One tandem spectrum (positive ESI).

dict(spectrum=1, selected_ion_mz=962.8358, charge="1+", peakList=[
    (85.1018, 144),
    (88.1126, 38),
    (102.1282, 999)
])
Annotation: Low-mass fragments fit 102.1282 C6H16N+, 85.1018 C6H13+. Observed at 26.3 min. Energy setting: 30.

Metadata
Sample origin: Homo sapiens
Mass spectrometer: Thermo Q Exactive Orbitrap
Preparation in this study: Cells scraped, lipids extracted with methanol/MTBE/water, upper phase dried; reversed-phase C18 LC on Thermo Q Exactive Orbitrap with positive/negative polarity switching.
Material: pancreatic cancer cells
Strain: MiaPaCa-2
Extract: methanol/MTBE/water lipid extraction (upper MTBE phase)
Run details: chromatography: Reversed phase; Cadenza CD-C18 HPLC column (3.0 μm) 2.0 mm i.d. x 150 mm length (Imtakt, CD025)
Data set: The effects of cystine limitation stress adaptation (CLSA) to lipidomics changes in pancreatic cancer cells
